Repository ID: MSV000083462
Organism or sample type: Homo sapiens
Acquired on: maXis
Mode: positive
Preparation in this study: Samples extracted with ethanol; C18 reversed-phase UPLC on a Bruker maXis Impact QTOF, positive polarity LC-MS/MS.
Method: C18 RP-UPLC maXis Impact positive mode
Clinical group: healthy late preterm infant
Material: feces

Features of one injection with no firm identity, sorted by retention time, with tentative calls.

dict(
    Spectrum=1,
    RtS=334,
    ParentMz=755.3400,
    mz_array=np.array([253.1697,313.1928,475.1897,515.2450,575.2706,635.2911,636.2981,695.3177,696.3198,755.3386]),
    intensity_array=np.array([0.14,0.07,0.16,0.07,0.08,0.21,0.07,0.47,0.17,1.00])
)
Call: Losses from the precursor: C2H4O2 to 695.3177, C6H12O6 to 575.2706. No confident formula. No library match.

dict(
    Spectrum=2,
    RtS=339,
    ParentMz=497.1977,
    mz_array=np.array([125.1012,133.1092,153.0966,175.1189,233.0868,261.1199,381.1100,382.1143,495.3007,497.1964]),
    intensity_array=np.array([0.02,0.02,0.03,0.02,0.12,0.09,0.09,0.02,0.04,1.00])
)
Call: No confident formula. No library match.

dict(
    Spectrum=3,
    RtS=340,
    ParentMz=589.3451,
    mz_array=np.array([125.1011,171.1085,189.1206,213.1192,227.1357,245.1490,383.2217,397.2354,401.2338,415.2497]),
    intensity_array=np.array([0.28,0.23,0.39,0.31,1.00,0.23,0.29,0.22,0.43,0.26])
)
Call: No confident formula. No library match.

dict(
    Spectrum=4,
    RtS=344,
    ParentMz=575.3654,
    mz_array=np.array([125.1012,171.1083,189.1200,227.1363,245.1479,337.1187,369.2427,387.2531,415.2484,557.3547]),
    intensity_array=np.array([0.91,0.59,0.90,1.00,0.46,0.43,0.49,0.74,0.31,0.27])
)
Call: Losses from the precursor: H2O to 557.3547. No confident formula. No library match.

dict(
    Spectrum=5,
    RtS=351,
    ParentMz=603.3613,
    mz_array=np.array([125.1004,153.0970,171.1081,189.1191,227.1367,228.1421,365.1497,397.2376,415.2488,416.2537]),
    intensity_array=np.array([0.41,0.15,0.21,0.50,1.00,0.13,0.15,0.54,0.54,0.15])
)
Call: No confident formula. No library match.

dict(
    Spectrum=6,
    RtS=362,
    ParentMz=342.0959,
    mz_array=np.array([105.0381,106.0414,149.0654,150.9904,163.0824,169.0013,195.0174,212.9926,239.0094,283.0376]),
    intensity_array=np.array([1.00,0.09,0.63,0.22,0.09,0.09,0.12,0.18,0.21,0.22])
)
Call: No confident formula. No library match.

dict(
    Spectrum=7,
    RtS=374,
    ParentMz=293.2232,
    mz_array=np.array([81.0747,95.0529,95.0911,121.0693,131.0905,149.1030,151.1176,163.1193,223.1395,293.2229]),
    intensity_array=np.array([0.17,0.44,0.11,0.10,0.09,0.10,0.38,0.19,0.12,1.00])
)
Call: No confident formula. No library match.

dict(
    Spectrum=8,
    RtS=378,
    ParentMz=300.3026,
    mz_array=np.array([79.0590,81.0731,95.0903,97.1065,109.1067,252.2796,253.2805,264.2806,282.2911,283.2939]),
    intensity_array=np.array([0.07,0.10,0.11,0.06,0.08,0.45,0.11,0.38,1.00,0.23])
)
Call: Losses from the precursor: H2O to 282.2911, 2 H2O to 264.2806. No confident formula. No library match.

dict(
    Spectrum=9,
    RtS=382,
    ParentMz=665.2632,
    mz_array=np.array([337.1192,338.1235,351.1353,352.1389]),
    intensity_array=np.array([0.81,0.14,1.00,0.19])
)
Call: Tentative formulas, best first: C29H45O17+ (91% of fragment height); C36H41O12+ (91% of fragment height). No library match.

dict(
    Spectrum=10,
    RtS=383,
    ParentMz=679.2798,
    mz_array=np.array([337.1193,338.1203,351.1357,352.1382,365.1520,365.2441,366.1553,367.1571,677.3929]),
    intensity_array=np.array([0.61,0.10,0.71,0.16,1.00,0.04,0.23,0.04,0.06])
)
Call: Tentative formulas, best first: C30H47O17+ (89% of fragment height). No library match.

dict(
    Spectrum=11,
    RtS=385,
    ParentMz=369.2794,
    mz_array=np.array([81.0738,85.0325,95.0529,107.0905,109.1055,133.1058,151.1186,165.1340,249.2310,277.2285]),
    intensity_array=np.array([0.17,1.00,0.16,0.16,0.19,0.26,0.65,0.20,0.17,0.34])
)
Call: No confident formula. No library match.

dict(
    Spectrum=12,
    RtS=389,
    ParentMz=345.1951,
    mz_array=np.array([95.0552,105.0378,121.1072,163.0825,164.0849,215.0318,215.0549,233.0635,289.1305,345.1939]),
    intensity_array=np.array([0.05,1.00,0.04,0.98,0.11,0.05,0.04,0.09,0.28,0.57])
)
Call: Losses from the precursor: C4H8 to 289.1305. Tentative formulas, best first: C15H29N4O3S+ (77% of fragment height). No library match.

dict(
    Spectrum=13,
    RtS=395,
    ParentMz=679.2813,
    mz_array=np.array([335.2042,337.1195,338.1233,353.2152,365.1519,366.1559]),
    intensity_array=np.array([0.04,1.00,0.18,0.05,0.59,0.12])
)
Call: Tentative formulas, best first: C30H47O17+ (87% of fragment height). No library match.

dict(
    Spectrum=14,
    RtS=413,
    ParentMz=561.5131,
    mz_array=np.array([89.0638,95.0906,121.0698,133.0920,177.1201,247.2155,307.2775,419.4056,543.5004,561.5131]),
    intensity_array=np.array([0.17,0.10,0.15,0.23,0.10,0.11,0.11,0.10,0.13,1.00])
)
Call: Losses from the precursor: H2O to 543.5004. No confident formula. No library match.

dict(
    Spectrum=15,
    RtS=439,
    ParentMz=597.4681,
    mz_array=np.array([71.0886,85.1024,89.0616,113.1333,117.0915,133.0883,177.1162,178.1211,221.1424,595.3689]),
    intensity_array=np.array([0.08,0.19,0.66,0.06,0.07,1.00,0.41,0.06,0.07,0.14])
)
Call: Low-mass fragments fit 113.1333 C8H17+, 89.0616 C4H9O2+, 85.1024 C6H13+. Often a marker: 89.0616 (polyethylene glycol unit); isomers are possible. No confident formula. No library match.

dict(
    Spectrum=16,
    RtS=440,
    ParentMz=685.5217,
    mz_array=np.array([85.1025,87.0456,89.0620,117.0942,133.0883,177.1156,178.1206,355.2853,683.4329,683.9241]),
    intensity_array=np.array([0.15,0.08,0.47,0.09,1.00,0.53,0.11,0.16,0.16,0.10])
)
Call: Low-mass fragments fit 87.0456 C4H7O2+, 85.1025 C6H13+. No confident formula. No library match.

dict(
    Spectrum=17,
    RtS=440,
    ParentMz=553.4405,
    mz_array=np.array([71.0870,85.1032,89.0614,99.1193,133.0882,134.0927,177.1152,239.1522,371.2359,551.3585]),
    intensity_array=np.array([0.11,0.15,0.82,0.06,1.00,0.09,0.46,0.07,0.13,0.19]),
    label=["C5H11+","C6H13+","","","","","","","C15H35N2O8+",""]
)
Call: Best ion formula, uncertain: C28H61N2O8+. This ion alone may not settle the call. (p = 0.80)

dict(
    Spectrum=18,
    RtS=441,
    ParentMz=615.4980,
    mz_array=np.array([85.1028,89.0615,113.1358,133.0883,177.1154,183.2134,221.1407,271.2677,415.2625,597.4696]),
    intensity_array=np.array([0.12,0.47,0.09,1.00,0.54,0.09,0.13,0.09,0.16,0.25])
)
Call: Best ion formula, uncertain: C37H68NaO5+. The call may need more than this one scan. Much of the strong signal is not assigned to this ion.

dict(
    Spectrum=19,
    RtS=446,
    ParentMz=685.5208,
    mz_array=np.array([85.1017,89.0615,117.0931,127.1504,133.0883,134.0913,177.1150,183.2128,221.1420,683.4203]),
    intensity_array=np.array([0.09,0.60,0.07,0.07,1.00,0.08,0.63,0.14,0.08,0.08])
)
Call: Low-mass fragments fit 89.0615 C4H9O2+, 85.1017 C6H13+. Often a marker: 89.0615 (polyethylene glycol unit); isomers are possible. No confident formula. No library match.

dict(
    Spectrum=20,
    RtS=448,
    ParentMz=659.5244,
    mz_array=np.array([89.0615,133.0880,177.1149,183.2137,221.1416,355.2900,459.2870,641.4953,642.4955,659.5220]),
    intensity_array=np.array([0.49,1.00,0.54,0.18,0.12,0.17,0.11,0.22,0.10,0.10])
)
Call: Best ion formula, uncertain: C39H72NaO6+.

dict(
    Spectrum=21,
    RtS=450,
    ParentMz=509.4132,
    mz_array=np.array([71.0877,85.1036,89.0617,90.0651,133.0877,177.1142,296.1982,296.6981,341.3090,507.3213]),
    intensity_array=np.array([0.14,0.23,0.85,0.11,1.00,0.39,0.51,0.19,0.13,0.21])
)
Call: Low-mass fragments fit 89.0617 C4H9O2+. Often a marker: 89.0617 (polyethylene glycol unit); isomers are possible. No confident formula. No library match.

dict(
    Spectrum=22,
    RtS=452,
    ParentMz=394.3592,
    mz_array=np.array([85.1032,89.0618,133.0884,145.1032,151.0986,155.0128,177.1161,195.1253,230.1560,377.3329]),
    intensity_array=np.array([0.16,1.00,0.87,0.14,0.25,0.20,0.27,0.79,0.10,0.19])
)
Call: Losses from the precursor: NH3 to 377.3329. Low-mass fragments fit 89.0618 C4H9O2+, 85.1032 C6H13+. Often a marker: 89.0618 (polyethylene glycol unit); isomers are possible. No confident formula. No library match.

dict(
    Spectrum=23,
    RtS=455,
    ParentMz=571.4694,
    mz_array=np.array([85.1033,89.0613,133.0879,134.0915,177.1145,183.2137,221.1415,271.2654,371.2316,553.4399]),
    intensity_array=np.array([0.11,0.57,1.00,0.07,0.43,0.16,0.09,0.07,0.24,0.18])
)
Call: Low-mass fragments fit 89.0613 C4H9O2+. Often a marker: 89.0613 (polyethylene glycol unit); isomers are possible. No confident formula. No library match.

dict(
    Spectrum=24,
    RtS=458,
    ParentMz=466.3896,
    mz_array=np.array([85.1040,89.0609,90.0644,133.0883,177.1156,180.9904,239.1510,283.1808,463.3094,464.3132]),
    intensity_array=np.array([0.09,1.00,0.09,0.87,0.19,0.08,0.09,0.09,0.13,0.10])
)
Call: Low-mass fragments fit 89.0609 C4H9O2+. Often a marker: 89.0609 (polyethylene glycol unit); isomers are possible. No confident formula. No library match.

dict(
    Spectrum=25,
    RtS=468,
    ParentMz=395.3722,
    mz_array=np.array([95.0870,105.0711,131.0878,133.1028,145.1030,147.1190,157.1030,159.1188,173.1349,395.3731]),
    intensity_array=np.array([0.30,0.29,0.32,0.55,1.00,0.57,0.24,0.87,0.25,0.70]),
    label=["C7H11+","C8H9+","","C10H13+","C11H13+","C11H15+","C12H13+","C12H15+","C13H17+",""]
)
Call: Best ion formula, uncertain: C29H47+. Class: Steroids and steroid derivatives. This scan alone may not settle the call. (p = 0.89)

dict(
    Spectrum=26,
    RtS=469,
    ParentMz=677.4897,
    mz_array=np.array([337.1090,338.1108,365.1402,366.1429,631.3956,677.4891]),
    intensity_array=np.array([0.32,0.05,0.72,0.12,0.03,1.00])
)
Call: Best ion formula, uncertain: C34H70NaO11+. This ion alone may not settle the call.

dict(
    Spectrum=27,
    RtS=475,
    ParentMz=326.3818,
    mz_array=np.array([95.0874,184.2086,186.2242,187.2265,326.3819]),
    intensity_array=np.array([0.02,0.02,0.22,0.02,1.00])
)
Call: Best ion formula, uncertain: C22H48N+. This scan alone may not settle the call.

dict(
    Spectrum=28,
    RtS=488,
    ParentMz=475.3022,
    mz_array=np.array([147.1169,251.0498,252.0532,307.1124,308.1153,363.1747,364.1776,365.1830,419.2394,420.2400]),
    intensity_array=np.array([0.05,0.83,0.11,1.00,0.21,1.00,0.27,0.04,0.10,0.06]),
    label=["C11H15+","","","C16H20O4P+","","C20H28O4P+","","","C24H36O4P+ (C4H8 lost)",""]
)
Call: Likely formula C28H43O4P ([M+H]+, ion C28H44O4P+). Class: Organic phosphoric acids and derivatives. (p = 0.90).
Possible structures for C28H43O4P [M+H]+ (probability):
- bis(2,4-ditert-butylphenyl) hydrogen phosphate, CC(C)(C)c1ccc(OP(=O)(O)Oc2ccc(C(C)(C)C)cc2C(C)(C)C)c(C(C)(C)C)c1 (30%)
- bis(2,6-ditert-butylphenyl) hydrogen phosphate, CC(C)(C)c1cccc(C(C)(C)C)c1OP(=O)(O)Oc1c(C(C)(C)C)cccc1C(C)(C)C (7%)
- CC(C)(C)CC(C)(C)c1ccc(OP(=O)(O)Oc2ccc(C(C)(C)CC(C)(C)C)cc2)cc1 (4%)
- bis(3,5-ditert-butylphenyl) hydrogen phosphate, CC(C)(C)c1cc(OP(=O)(O)Oc2cc(C(C)(C)C)cc(C(C)(C)C)c2)cc(C(C)(C)C)c1 (3%)
- not listed (56%)

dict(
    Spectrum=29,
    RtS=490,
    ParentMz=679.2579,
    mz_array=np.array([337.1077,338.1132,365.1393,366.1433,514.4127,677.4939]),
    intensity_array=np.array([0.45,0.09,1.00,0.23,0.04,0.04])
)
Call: Tentative formulas, best first: C31H44NaO15+ (76% of fragment height). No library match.

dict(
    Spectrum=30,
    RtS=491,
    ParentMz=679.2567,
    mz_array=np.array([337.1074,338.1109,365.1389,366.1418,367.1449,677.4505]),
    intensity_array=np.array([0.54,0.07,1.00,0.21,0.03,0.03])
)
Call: Tentative formulas, best first: C33H43O15+ (88% of fragment height); C28H43N2O17+ (88% of fragment height). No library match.

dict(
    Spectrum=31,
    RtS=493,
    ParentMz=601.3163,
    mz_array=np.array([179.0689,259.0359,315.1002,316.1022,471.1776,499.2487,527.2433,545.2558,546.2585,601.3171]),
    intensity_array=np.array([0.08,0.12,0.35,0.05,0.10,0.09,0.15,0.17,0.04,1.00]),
    label=["","","","","C20H33NaO9P+","","C24H41NaO9P+ (C4H10O lost)","C24H43NaO10P+ (C4H8 lost)","","precursor"]
)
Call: Likely formula C28H51O10P ([M+Na]+, ion C28H51NaO10P+). This scan alone may not settle the call. (p = 0.78)

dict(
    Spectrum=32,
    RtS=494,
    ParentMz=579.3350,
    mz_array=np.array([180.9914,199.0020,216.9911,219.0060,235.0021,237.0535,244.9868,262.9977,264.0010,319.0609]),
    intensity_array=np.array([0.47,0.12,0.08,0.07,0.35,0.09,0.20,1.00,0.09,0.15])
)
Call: Best ion formula, uncertain: C28H52O10P+. This scan alone may not settle the call.

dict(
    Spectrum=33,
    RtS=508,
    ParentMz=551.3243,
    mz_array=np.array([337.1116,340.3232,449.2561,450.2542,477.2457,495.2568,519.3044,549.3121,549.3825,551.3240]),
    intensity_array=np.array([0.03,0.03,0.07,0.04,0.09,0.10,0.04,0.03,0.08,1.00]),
    label=["","","","","C30H34FO4+ (C3H10N2 lost)","","C32H40FN2O3+ (CH4O lost)","","","precursor"]
)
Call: Best ion formula, uncertain: C33H44FN2O4+. This scan alone may not settle the call. (p = 0.73).
Possible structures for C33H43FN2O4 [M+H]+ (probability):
- Cc1nc2c(cc(C3CCC(C)(C)CC3)n2C)c(-c2cc(F)c3c(c2C)CCCO3)c1C(OC(C)(C)C)C(=O)O (27%)
- not listed (73%)

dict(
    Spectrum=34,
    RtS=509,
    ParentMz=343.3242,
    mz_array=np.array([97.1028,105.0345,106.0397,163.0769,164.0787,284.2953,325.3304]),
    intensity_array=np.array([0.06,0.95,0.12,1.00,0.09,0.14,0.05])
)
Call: The ion is C21H43O3+. This scan alone may not settle the call.
